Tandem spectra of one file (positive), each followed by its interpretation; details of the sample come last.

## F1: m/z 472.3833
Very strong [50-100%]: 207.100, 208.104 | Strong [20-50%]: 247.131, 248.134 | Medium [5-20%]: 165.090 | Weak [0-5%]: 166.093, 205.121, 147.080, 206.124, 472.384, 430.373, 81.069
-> Tentative composition C31H51O3+. What was isolated is the M+1 isotope of that ion. Eluted at 9.9 min. Collision energy 27.

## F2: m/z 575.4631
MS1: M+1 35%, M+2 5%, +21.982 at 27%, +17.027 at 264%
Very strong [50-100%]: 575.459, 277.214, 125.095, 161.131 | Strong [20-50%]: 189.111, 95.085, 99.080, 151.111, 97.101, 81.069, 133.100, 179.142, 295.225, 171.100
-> Tentative composition C34H64NaO5+. Another ion of the same compound would help confirm this. Eluted at 10.0 min. Collision energy 27.
Fragment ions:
81.069 C6H9+
95.085 C7H11+
97.101 C7H13+
99.080 C6H11O+
125.095 C8H13O+
133.100 C10H13+
151.111 C10H15O+
161.131 C12H17+
171.100 C9H15O3+
179.142 C12H19O+
189.111 C9H17O4+
575.459 precursor

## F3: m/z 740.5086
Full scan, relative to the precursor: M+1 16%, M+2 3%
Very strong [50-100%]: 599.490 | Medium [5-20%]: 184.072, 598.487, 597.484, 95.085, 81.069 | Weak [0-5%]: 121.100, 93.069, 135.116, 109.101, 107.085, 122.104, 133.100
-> Tentative formulas, best first: C44H70NO8+ (score 0.14, explains 91%). Losses from the precursor: C2H8NO4P to 599.490. By mass alone: 95.085 C7H11+, 81.069 C6H9+. Eluted at 10.0 min. Collision energy 27.

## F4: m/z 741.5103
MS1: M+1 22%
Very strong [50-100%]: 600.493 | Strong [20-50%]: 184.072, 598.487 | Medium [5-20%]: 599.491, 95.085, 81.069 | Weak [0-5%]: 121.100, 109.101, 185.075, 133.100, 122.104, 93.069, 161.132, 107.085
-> By mass alone: 95.085 C7H11+, 81.069 C6H9+. Eluted at 10.0 min. Collision energy 27.

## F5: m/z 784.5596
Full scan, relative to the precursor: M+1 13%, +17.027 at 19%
Very strong [50-100%]: 184.072 | Strong [20-50%]: 185.076, 186.076 | Medium [5-20%]: 599.499, 187.080 | Weak [0-5%]: 86.096, 784.561
-> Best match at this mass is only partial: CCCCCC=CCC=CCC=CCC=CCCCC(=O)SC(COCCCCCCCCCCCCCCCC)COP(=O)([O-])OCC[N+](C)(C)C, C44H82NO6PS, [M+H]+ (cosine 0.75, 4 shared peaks). Eluted at 10.0 min. Collision energy 27.

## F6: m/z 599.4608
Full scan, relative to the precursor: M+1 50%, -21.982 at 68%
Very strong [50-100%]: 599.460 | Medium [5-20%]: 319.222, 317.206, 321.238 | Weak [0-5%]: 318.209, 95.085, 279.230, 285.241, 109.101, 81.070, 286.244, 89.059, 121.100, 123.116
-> By mass alone: 95.085 C7H11+. Eluted at 10.0 min. Collision energy 27.

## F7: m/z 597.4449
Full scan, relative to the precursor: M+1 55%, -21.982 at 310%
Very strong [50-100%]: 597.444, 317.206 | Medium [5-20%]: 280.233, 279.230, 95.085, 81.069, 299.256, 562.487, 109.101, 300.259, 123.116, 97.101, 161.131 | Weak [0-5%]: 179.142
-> By mass alone: 161.131 C12H17+, 123.116 C9H15+, 109.101 C8H13+, 97.101 C7H13+, 95.085 C7H11+, 81.069 C6H9+. Eluted at 10.0 min. Collision energy 27.

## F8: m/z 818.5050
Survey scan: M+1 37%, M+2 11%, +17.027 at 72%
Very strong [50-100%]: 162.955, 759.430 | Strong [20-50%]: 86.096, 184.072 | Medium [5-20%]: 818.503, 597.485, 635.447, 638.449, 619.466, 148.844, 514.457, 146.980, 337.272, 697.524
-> Tentatively the lipid PC 36:5 (C44H78NO8P, [M+K]+). Another ion of the same compound would help confirm this. Eluted at 10.0 min. Collision energy 27.
Fragment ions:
86.096 C5H12N+
162.955 C2H5KO4P+
337.272 C21H37O3+
514.457 C34H60NO2+
759.430 C41H69KO8P+ loss of C3H9N
818.503 precursor

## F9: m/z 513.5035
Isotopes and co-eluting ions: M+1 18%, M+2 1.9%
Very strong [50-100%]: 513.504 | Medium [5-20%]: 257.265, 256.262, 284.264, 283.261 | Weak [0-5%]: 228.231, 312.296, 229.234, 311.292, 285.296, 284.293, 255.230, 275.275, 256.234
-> Ion formula C32H66NO3+; adduct and structure open. What was isolated is the M+1 isotope of that ion. Eluted at 10.0 min. Collision energy 27.

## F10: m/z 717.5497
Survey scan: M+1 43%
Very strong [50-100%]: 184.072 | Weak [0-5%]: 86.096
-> C39H78N2O7P+; most likely C39H77N2O7P as [M+H]+. No structure assigned. Eluted at 10.0 min. Collision energy 27.
Fragment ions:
184.072 C5H15NO4P+

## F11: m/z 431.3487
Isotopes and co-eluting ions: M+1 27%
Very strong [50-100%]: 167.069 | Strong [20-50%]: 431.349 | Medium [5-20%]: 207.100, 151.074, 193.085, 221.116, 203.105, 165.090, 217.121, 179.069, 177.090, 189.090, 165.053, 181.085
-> C28H47O3+; most likely C28H46O3 as [M+H]+. No structure assigned. Likely class: Prenol lipids. Eluted at 10.0 min. Collision energy 27.
Fragment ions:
151.074 C9H11O2+
165.053 C9H9O3+
165.090 C10H13O2+
167.069 C9H11O3+
177.090 C11H13O2+
179.069 C10H11O3+
181.085 C10H13O3+
189.090 C12H13O2+
193.085 C11H13O3+
203.105 C13H15O2+
207.100 C12H15O3+
217.121 C14H17O2+
221.116 C13H17O3+
431.349 precursor
Possible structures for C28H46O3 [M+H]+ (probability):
CC(=CCC1=C(O)C(C)=C(C)C(=O)C1=O)CCCC(C)CCCC(C)CCCC(C)C 25%
CC1=C(C)C2=C(CCC(C)(CCCC(C)CCCC(C)CCCC(C)C)O2)C(=O)C1=O 19%
2-hexadecyl-2,7,8-trimethyl-3,4-dihydrochromene-5,6-dione, CCCCCCCCCCCCCCCCC1(C)CCC2=C(O1)C(C)=C(C)C(=O)C2=O 3%
not listed 53%

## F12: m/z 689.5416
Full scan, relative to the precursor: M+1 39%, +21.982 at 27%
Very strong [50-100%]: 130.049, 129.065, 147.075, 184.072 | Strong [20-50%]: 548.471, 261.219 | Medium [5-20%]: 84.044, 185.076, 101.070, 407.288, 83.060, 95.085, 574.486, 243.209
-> Tentatively the lipid SM 33:2;O2 (C38H75N2O6P, [M+H]+). What was isolated is the M+2 isotope of that ion. Eluted at 10.0 min. Collision energy 27.

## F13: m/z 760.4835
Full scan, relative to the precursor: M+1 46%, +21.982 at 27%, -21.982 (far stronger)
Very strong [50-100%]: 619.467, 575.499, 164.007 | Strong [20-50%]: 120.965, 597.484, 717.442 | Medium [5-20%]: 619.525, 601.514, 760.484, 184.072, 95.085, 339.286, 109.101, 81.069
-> Tentative composition C41H72NNaO8P+. A better scan would help confirm this. Eluted at 10.1 min. Collision energy 27.
Fragment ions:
81.069 C6H9+
95.085 C7H11+
109.101 C8H13+
164.007 C2H8NNaO4P+
717.442 C39H67NaO8P+ loss of C2H5N
760.484 precursor

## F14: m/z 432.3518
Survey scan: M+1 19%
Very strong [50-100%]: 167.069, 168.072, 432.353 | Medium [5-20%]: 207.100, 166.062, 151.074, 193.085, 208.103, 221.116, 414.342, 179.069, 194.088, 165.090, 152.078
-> Tentative composition C28H47O3+. What was isolated is the M+1 isotope of that ion. Eluted at 10.1 min. Collision energy 27.

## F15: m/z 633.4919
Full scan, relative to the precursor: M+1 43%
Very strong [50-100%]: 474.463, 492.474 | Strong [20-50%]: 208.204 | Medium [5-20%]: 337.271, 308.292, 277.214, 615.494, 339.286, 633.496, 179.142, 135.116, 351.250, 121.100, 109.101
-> Likely the lipid PE-Cer 32:1;O2 (C34H69N2O6P, [M+H]+). Eluted at 10.1 min. Collision energy 27.
Fragment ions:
109.101 C8H13+
121.100 C9H13+
135.116 C10H15+
179.142 C12H19O+
208.204 C14H26N+
277.214 C18H29O2+
308.292 C20H38NO+
337.271 C21H37O3+
339.286 C21H39O3+
474.463 C32H60NO+
492.474 C32H62NO2+
633.496 precursor

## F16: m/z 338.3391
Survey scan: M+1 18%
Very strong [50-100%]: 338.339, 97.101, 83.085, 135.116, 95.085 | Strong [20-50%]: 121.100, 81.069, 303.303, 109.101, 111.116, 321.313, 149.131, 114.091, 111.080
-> C22H44NO+; most likely C22H43NO as [M+H]+. No structure assigned. Likely class: Fatty Acyls. Eluted at 10.1 min. Collision energy 27.
Fragment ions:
81.069 C6H9+
83.085 C6H11+
95.085 C7H11+
97.101 C7H13+
109.101 C8H13+
111.080 C7H11O+
111.116 C8H15+
114.091 C6H12NO+
121.100 C9H13+
135.116 C10H15+
149.131 C11H17+
303.303 C22H39+ loss of H2O + NH3
321.313 C22H41O+ loss of NH3
338.339 precursor

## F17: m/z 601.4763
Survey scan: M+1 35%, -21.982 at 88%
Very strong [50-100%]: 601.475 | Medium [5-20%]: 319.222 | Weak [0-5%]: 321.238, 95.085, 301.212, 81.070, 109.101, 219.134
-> C36H66NaO5+; most likely C36H66O5 as [M+Na]+. No structure assigned. Another ion of the same compound would help confirm this. Eluted at 10.1 min. Collision energy 27.
Fragment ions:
81.070 C6H9+
95.085 C7H11+
109.101 C8H13+
219.134 C12H20NaO2+
319.222 C18H32NaO3+
601.475 precursor

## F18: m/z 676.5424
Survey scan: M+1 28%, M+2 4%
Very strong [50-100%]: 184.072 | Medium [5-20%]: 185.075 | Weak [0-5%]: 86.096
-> Tentatively the lipid SM 32:1;O2 (C37H75N2O6P, [M+H]+). What was isolated is the M+1 isotope of that ion. Eluted at 10.1 min. Collision energy 27.

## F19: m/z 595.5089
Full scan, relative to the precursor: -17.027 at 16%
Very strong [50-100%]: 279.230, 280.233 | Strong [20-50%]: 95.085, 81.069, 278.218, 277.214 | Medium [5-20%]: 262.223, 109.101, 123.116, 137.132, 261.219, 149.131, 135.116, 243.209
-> By mass alone: 149.131 C11H17+, 137.132 C10H17+, 135.116 C10H15+, 123.116 C9H15+, 109.101 C8H13+, 95.085 C7H11+, 81.069 C6H9+. Eluted at 10.1 min. Collision energy 27.

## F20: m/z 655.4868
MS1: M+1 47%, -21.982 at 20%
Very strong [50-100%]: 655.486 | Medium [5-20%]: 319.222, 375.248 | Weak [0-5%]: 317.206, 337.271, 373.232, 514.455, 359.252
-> C39H68NaO6+; most likely C39H68O6 as [M+Na]+. No structure assigned. Likely class: Glycerolipids. Eluted at 10.1 min. Collision energy 27.
Fragment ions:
317.206 C18H30NaO3+
319.222 C18H32NaO3+
655.486 precursor

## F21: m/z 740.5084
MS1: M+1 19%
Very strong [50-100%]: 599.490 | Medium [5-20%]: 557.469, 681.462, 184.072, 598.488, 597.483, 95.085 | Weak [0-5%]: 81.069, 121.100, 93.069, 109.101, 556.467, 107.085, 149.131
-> Tentative formulas, best first: C44H70NO8+ (score 0.17, explains 94%). Losses from the precursor: C2H8NO4P to 599.490. By mass alone: 95.085 C7H11+. Eluted at 10.1 min. Collision energy 27.

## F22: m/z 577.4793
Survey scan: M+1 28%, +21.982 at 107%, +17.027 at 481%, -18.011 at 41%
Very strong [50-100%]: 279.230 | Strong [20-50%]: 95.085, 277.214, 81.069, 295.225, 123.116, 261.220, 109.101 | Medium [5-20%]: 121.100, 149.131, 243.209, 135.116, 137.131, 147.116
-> Tentative composition C36H65O5+. Eluted at 10.1 min. Collision energy 27.
Fragment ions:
81.069 C6H9+
95.085 C7H11+
109.101 C8H13+
121.100 C9H13+
123.116 C9H15+
135.116 C10H15+
137.131 C10H17+
147.116 C11H15+
149.131 C11H17+
243.209 C18H27+
261.220 C18H29O+
277.214 C18H29O2+
279.230 C18H31O2+
295.225 C18H31O3+

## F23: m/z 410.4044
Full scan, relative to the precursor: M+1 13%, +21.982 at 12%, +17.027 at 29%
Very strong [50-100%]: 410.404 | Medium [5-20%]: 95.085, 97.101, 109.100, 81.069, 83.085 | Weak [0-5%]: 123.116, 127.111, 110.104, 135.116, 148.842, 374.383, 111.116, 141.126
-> C27H53O2+; most likely C27H52O2 as [M+H]+. No structure assigned. What was isolated is the M+1 isotope of that ion. Eluted at 10.1 min. Collision energy 27.

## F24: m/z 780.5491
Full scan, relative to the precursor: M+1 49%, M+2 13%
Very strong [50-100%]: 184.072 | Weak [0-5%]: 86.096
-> Likely the lipid PC 36:5 (C44H78NO8P, [M+H]+). Another ion of the same compound would help confirm this. Eluted at 10.1 min. Collision energy 27.
Fragment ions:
184.072 C5H15NO4P+

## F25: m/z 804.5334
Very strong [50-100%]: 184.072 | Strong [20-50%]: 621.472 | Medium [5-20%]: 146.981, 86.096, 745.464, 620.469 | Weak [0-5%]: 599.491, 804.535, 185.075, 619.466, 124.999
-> Tentative composition C44H78NNaO8P+. What was isolated is the M+2 isotope of that ion. The spectrum may be mixed. Eluted at 10.1 min. Collision energy 27.

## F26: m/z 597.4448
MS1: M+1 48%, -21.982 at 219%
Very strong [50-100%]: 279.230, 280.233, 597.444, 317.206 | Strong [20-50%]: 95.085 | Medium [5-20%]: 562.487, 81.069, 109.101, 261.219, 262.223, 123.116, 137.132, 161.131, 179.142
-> By mass alone: 137.132 C10H17+, 123.116 C9H15+, 109.101 C8H13+, 95.085 C7H11+, 81.069 C6H9+. Eluted at 10.1 min. Collision energy 27.

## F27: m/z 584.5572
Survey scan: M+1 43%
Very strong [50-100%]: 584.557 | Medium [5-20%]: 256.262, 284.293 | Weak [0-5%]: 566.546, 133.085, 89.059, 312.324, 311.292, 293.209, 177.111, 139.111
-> Likely the lipid Cer 36:0;O3 (C36H73NO4, [M+H]+). Eluted at 10.1 min. Collision energy 27.
Fragment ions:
139.111 C9H15O+
256.262 C16H34NO+
284.293 C18H38NO+
311.292 C20H39O2+
312.324 C20H42NO+
566.546 C36H72NO3+ loss of H2O
584.557 precursor

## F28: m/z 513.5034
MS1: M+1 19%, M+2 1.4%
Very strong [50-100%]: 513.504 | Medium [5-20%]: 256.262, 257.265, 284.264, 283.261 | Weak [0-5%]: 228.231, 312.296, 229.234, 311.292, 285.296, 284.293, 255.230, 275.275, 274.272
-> Ion formula C32H66NO3+; adduct and structure open. What was isolated is the M+1 isotope of that ion. Eluted at 10.1 min. Collision energy 27.

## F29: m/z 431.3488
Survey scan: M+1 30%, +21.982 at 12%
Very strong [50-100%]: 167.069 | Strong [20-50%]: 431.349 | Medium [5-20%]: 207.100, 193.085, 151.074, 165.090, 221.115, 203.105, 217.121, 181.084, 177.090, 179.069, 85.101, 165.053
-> C28H47O3+; most likely C28H46O3 as [M+H]+. No structure assigned. Likely class: Prenol lipids. Eluted at 10.2 min. Collision energy 27.
Fragment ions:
85.101 C6H13+
151.074 C9H11O2+
165.053 C9H9O3+
165.090 C10H13O2+
167.069 C9H11O3+
177.090 C11H13O2+
179.069 C10H11O3+
181.084 C10H13O3+
193.085 C11H13O3+
203.105 C13H15O2+
207.100 C12H15O3+
217.121 C14H17O2+
221.115 C13H17O3+
431.349 precursor
Possible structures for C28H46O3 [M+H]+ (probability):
CC(=CCC1=C(O)C(C)=C(C)C(=O)C1=O)CCCC(C)CCCC(C)CCCC(C)C 25%
CC1=C(C)C2=C(CCC(C)(CCCC(C)CCCC(C)CCCC(C)C)O2)C(=O)C1=O 19%
2-hexadecyl-2,7,8-trimethyl-3,4-dihydrochromene-5,6-dione, CCCCCCCCCCCCCCCCC1(C)CCC2=C(O1)C(C)=C(C)C(=O)C2=O 3%
not listed 53%

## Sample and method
Organism: Helicoverpa armigera
MS platform: Thermo Fusion Tribrid Orbitrap
Study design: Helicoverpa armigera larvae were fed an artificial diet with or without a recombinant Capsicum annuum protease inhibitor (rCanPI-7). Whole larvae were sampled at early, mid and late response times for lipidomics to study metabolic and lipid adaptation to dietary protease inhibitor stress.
Sample: method: positive mode; medium: artificial diet; time: mid response (12-24 h); treatment: artificial diet with rCanPI-7 protease inhibitor; material: whole larvae
Project: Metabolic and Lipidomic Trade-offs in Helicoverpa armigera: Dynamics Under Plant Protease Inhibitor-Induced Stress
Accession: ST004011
